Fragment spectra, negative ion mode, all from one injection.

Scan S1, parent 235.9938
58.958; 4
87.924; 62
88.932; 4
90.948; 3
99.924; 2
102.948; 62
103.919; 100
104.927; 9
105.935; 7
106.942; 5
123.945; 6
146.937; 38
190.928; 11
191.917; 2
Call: Reads as inorganic or metal-containing ion. Confidence 0.80. The spectrum may be mixed. tR 2.5 min. Energy setting: 40.

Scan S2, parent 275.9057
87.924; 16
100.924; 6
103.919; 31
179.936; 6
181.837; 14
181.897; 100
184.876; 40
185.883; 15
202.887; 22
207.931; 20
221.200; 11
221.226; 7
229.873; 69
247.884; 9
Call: Reads as inorganic or metal-containing ion. Confidence 0.80. The spectrum may be mixed. tR 2.5 min. Energy setting: 40.

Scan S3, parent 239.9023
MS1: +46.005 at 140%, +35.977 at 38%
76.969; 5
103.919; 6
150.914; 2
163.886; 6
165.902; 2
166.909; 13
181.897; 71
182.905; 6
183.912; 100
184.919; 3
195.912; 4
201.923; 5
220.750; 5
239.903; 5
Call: Reads as inorganic or metal-containing ion. Confidence 0.80. tR 2.5 min. Energy setting: 40.

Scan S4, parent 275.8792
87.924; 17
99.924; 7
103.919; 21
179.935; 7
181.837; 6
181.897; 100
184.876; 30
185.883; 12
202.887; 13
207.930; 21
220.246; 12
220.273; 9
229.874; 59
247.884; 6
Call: Reads as inorganic or metal-containing ion. Confidence 0.80. The spectrum may be mixed. tR 2.5 min. Energy setting: 40.

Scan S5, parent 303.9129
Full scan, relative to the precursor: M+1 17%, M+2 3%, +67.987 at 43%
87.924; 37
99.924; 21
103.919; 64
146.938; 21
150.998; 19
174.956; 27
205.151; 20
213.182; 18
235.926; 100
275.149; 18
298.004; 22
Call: Reads as inorganic or metal-containing ion. Confidence 0.80. tR 2.5 min. Energy setting: 40.

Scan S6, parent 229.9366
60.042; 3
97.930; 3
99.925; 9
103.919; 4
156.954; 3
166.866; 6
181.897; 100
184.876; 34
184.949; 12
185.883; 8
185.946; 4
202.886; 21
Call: Reads as inorganic or metal-containing ion. Confidence 0.80. The spectrum may be mixed. tR 2.5 min. Energy setting: 40.

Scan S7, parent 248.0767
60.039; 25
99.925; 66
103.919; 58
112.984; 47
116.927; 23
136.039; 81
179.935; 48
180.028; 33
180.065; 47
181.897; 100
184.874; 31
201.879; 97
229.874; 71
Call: Reads as inorganic or metal-containing ion. Confidence 0.80. The spectrum may be mixed. tR 2.5 min. Energy setting: 40.

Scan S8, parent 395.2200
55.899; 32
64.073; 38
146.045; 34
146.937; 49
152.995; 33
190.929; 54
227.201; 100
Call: Ion formula probably C18H36O7P-. Much of the strong signal is not assigned to this ion. The spectrum may be mixed. tR 2.5 min. Energy setting: 40.

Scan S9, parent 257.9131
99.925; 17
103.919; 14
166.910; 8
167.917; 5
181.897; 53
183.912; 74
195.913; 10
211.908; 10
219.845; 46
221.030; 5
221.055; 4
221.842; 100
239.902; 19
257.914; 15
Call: Reads as inorganic or metal-containing ion. Confidence 0.80. The spectrum may be mixed. tR 2.5 min. Energy setting: 40.

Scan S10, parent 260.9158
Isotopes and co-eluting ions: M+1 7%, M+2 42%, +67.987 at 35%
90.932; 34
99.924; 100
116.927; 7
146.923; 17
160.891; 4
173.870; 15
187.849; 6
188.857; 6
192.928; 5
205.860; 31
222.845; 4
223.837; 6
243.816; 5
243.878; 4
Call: Reads as inorganic or metal-containing ion. Confidence 0.80. tR 2.5 min. Energy setting: 40.

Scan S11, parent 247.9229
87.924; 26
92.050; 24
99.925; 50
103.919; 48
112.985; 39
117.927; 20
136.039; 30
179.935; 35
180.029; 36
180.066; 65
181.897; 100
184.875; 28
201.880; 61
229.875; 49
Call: Reads as inorganic or metal-containing ion. Confidence 0.80. The spectrum may be mixed. tR 2.5 min. Energy setting: 40.

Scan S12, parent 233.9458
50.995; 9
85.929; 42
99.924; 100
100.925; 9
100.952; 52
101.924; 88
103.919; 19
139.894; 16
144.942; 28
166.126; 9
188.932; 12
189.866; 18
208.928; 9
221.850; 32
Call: Reads as inorganic or metal-containing ion. Confidence 0.80. The spectrum may be mixed. tR 2.5 min. Energy setting: 40.

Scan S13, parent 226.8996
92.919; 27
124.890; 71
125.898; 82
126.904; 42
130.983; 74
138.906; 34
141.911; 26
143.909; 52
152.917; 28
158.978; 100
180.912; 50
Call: Reads as inorganic or metal-containing ion. Confidence 0.80. The spectrum may be mixed. tR 2.5 min. Energy setting: 40.

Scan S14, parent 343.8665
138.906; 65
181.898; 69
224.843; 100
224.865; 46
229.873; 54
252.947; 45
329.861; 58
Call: Reads as inorganic or metal-containing ion. Confidence 0.65. The spectrum may be mixed. tR 2.5 min. Energy setting: 40.

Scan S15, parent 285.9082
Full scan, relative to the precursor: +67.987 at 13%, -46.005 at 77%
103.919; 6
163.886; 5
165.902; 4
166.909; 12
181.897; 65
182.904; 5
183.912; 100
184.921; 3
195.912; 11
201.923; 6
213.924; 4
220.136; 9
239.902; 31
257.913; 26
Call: Reads as inorganic or metal-containing ion. Confidence 0.80. tR 2.5 min. Energy setting: 40.

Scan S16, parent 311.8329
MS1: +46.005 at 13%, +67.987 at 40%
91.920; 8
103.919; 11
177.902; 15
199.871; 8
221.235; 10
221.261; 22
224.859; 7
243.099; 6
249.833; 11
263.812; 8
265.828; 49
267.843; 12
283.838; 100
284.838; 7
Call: Reads as inorganic or metal-containing ion. Confidence 0.80. tR 2.5 min. Energy setting: 40.

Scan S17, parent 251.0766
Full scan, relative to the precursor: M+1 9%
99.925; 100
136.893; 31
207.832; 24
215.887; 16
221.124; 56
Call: Reads as inorganic or metal-containing ion. This scan alone may not settle the call. Confidence 0.78. tR 2.5 min. Energy setting: 40.

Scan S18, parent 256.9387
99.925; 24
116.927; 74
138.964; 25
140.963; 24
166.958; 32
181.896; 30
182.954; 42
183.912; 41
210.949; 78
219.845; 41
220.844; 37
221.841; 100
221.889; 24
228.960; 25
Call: Reads as inorganic or metal-containing ion. Confidence 0.80. The spectrum may be mixed. tR 2.5 min. Energy setting: 40.

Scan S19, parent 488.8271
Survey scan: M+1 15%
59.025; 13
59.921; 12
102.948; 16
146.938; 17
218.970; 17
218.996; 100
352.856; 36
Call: Reads as inorganic or metal-containing ion. Confidence 0.80. tR 2.6 min. Energy setting: 40.

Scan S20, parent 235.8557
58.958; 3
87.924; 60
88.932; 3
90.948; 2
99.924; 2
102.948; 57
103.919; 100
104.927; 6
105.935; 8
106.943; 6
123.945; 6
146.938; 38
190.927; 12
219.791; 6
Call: Reads as inorganic or metal-containing ion. Confidence 0.80. The spectrum may be mixed. tR 2.6 min. Energy setting: 40.

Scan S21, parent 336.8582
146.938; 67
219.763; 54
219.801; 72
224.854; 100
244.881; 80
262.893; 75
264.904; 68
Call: Reads as inorganic or metal-containing ion. Confidence 0.65. The spectrum may be mixed. tR 2.6 min. Energy setting: 40.

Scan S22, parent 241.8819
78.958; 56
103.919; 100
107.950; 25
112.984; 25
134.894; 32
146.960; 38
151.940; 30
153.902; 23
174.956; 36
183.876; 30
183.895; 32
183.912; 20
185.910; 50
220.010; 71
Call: Reads as inorganic or metal-containing ion. Confidence 0.80. The spectrum may be mixed. tR 2.6 min. Energy setting: 40.

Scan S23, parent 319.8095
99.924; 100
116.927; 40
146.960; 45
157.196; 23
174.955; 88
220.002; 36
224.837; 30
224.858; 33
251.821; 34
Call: Reads as inorganic or metal-containing ion. Confidence 0.80. The spectrum may be mixed. tR 2.6 min. Energy setting: 40.

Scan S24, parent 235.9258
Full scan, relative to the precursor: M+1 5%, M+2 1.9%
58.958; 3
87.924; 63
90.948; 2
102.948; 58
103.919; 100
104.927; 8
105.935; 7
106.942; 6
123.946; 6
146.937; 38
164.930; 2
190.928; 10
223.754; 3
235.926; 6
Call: Reads as inorganic or metal-containing ion. Confidence 0.80. tR 2.6 min. Energy setting: 40.

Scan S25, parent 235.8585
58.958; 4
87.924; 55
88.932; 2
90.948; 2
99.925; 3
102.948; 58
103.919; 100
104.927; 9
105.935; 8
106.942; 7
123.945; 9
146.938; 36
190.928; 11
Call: Reads as inorganic or metal-containing ion. Confidence 0.80. The spectrum may be mixed. tR 2.6 min. Energy setting: 40.

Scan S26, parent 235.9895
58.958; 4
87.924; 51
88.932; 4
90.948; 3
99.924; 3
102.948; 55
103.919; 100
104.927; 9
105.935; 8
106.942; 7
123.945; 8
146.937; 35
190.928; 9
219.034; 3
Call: Reads as inorganic or metal-containing ion. Confidence 0.80. The spectrum may be mixed. tR 2.6 min. Energy setting: 40.

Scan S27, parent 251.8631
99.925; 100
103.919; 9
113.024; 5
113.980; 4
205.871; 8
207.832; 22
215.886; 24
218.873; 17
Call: Reads as inorganic or metal-containing ion. Confidence 0.80. The spectrum may be mixed. tR 2.6 min. Energy setting: 40.

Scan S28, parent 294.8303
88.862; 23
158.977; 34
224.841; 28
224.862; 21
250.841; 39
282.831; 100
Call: Reads as inorganic or metal-containing ion. Confidence 0.80. The spectrum may be mixed. tR 2.6 min. Energy setting: 40.

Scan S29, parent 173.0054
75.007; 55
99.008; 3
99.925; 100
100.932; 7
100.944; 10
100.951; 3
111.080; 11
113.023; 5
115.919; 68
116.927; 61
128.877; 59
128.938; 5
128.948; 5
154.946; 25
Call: Reads as inorganic or metal-containing ion. Confidence 0.80. The spectrum may be mixed. tR 2.6 min. Energy setting: 40.

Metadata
Sample origin: Edwardsiella tarda
Instrument: Agilent 6470A
Medium: M9 minimal medium
Treatment: control (no arginine)
Strain: ATCC 15947
Material: Bacterial cells
Time: 5 h
This injection: sample source: Wild-type
Data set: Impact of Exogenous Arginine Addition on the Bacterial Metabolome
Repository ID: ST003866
